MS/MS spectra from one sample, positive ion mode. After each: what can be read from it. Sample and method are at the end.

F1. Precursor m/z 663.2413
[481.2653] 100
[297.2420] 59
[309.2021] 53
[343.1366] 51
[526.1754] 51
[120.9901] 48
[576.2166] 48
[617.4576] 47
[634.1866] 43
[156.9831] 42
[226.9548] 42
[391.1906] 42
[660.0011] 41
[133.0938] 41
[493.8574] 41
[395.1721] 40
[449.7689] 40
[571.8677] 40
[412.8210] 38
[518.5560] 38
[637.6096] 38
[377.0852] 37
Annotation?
Tentative composition C34H40NaO12+. Elutes at 396 s.

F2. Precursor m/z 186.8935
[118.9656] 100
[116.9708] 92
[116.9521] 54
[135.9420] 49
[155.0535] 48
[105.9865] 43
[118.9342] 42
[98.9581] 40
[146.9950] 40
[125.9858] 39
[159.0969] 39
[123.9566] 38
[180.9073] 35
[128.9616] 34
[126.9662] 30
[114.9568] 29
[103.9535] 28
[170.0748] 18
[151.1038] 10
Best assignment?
Reads as inorganic or metal-containing ion. Confidence 0.65. Elutes at 566 s.

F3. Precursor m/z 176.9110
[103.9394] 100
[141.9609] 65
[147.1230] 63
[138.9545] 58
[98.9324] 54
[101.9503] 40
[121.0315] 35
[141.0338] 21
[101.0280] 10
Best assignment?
Reads as inorganic or metal-containing ion. Confidence 0.65. Elutes at 569 s.

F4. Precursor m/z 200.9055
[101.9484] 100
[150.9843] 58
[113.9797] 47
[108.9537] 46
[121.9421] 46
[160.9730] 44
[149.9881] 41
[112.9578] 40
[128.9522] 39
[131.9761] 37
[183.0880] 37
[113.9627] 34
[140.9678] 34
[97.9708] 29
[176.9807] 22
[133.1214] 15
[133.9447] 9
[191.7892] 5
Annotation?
Reads as inorganic or metal-containing ion. Confidence 0.65. Elutes at 573 s.

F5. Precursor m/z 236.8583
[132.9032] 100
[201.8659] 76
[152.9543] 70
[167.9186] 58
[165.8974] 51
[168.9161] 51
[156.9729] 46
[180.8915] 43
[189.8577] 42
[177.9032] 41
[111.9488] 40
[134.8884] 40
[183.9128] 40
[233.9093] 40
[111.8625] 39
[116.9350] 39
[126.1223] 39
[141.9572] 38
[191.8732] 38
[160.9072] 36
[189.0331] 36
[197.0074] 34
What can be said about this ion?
Reads as inorganic or metal-containing ion. Confidence 0.65. Elutes at 577 s.

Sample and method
Acquired on: maXis
Study design: A library of natural product phytochemical standards was analysed by LC-MS/MS to build spectral library entries. Each well holds a pooled mixture of compounds from one library plate row, with no biological comparison.
Extract: methanol
Material: 8,8-Dimethyl-10H-pyrano[2,3-f]chromen-2,9-dione
Run type: standard
Method: Bruker maXis qTOF, C18, positive ESI, data-dependent MS/MS
Dataset: Pretwick Phytochemical Library (NIH)
Accession: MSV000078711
